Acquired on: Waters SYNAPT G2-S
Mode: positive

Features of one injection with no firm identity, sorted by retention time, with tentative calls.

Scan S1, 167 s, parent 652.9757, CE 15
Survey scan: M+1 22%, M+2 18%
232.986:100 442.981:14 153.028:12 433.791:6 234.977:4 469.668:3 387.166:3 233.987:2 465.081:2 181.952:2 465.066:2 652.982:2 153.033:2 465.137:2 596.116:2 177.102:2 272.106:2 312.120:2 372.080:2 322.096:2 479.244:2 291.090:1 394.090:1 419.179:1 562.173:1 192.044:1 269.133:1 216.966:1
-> Reads as inorganic or metal-containing ion. Confidence 0.80.

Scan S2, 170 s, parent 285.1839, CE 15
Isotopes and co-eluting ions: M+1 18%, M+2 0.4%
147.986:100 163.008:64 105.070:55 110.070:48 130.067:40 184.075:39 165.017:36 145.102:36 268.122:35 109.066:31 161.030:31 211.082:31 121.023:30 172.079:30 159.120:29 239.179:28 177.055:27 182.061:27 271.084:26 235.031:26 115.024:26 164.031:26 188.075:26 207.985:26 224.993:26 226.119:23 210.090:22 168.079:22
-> Neutral losses: CH2O2 to 239.179. By mass alone: 145.102 C11H13+, 109.066 C7H9O+.

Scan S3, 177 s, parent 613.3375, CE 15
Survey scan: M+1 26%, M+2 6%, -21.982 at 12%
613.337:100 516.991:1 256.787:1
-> Best ion formula, uncertain: C26H54NaO14+. This ion alone may not settle the call.

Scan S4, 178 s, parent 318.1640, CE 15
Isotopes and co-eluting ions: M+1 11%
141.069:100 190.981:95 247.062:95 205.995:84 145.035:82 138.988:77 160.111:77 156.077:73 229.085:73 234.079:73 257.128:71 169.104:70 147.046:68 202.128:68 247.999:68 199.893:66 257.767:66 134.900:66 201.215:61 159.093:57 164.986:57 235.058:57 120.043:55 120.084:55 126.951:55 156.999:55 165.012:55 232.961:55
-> Best ion formula, uncertain: C17H24N3OS+. This ion alone may not settle the call. Some main peaks are unassigned, so the spectrum may be mixed.

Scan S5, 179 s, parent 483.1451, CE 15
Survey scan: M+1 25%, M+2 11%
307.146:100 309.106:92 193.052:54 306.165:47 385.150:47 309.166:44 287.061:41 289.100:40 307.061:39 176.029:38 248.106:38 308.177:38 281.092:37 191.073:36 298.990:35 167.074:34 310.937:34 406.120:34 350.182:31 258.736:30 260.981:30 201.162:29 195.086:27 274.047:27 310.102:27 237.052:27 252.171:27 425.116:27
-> Best ion formula, uncertain: C20H28NaO12+. A better scan would help confirm this.

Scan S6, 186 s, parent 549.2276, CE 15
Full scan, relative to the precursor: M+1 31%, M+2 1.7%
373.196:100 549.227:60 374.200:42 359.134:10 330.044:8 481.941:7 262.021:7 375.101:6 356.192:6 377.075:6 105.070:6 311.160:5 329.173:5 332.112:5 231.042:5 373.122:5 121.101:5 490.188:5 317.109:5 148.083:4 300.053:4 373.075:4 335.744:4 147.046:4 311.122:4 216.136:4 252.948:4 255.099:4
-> Best ion formula, uncertain: C26H38NaO11+. A better scan would help confirm this. Confidence 0.76.
Fragment ions: m/z 105.070 C8H9+ | m/z 121.101 C9H13+ | m/z 255.099 C14H16NaO3+ | m/z 311.160 C18H24NaO3+ | m/z 317.109 C10H21O11+ | m/z 373.196 C20H30NaO5+ | m/z 549.227 C26H38NaO11+ (precursor)

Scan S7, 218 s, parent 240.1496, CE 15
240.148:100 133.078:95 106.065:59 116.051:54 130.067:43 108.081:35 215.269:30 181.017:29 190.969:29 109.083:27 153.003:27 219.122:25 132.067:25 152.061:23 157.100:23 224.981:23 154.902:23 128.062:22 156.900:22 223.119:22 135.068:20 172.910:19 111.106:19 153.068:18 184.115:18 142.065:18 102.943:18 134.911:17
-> Best ion formula, uncertain: C15H18N3+. Some main peaks are unassigned, so the spectrum may be mixed.

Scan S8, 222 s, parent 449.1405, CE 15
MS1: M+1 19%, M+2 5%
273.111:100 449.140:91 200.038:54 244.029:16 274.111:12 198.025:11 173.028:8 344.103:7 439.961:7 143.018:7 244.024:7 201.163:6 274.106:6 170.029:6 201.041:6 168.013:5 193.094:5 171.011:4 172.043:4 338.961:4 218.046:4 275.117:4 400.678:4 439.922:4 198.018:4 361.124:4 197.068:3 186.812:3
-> C20H26NaO10+; most likely C20H26O10 as [M+Na]+. No structure assigned. A better scan would help confirm this. Confidence 0.74.
Fragment ions: m/z 143.018 C2H7O7+ | m/z 173.028 C3H9O8+ | m/z 273.111 C14H18NaO4+ | m/z 449.140 C20H26NaO10+ (precursor)

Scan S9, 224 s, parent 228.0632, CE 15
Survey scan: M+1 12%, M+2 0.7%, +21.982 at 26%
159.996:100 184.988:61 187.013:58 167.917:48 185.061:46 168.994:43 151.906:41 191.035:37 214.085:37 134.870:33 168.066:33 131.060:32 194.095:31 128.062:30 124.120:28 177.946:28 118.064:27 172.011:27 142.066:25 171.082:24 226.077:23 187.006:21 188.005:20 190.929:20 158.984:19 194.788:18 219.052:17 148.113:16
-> By mass alone: 142.066 C10H8N+.

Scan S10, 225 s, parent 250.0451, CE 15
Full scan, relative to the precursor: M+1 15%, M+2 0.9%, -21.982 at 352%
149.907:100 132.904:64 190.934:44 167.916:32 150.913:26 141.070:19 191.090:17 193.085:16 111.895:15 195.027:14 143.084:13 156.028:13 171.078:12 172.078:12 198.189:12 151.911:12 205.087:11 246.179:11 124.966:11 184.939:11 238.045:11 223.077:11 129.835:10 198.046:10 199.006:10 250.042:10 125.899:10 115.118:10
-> Unknown.

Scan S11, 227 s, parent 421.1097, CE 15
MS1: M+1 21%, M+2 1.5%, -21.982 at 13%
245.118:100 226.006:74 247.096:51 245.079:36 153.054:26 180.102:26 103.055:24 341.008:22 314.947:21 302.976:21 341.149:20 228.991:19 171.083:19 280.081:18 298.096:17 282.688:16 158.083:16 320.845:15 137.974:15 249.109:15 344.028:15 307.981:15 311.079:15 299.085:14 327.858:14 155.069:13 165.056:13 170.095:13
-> Neutral losses: C6H8O6 to 245.079. By mass alone: 103.055 C8H7+.

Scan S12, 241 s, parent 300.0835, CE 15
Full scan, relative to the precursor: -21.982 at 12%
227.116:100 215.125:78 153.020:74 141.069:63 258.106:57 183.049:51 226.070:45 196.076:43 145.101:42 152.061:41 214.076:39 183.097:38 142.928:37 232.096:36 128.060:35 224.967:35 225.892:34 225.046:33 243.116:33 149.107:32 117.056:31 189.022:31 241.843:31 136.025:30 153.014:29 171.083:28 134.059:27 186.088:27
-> By mass alone: 145.101 C11H13+.

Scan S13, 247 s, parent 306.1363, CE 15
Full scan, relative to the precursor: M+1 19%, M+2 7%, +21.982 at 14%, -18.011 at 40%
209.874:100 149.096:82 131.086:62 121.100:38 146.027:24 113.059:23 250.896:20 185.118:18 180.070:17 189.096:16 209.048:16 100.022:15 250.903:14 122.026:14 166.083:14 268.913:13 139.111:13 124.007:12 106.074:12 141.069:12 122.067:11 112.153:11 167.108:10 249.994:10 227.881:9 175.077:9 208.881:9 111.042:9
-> By mass alone: 131.086 C10H11+.

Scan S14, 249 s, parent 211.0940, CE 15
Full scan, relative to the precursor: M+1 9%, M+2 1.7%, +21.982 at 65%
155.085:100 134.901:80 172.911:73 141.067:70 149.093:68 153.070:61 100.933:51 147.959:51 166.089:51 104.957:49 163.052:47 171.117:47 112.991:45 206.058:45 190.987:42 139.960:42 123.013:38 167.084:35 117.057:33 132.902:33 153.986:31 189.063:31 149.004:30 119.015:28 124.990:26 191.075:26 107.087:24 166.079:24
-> No confident match or formula.

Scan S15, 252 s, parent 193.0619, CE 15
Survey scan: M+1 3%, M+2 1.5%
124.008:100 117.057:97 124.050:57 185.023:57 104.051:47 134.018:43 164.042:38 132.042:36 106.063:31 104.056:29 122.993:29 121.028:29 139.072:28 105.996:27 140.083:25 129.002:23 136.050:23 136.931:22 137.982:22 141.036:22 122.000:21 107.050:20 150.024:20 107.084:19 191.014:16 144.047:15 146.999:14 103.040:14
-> Best ion formula, uncertain: C12H10NaO+. This ion alone may not settle the call. Some main peaks are unassigned, so the spectrum may be mixed.

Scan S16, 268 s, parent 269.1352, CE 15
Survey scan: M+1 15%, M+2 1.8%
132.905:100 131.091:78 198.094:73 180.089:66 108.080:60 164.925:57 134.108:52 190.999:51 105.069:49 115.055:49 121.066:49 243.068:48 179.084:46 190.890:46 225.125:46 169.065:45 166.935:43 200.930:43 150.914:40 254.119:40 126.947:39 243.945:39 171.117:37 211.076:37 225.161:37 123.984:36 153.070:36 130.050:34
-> By mass alone: 171.117 C13H15+, 115.055 C9H7+.

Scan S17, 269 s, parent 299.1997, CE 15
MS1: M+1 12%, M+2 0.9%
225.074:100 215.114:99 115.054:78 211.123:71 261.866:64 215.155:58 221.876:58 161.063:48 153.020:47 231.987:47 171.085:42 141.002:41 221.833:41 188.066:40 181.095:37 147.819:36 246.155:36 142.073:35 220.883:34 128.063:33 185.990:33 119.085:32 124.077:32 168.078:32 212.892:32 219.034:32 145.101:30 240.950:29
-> The ion is C20H27O2+. A better scan would help confirm this. Some main peaks are unassigned, so the spectrum may be mixed.

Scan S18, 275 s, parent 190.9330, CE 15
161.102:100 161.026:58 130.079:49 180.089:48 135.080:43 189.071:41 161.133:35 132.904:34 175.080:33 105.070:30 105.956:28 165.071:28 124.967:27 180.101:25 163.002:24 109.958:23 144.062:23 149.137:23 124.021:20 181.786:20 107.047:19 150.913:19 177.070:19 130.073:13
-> Unknown. The spectrum may be mixed.

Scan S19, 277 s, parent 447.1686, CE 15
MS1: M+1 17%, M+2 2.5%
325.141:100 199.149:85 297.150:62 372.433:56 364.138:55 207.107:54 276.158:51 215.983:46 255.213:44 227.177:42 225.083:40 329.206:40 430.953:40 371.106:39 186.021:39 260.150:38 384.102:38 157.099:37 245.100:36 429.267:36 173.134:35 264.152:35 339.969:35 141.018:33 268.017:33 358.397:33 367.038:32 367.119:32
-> Tentative formulas, best first: C21H27N4O5S+ (81% of fragment height).
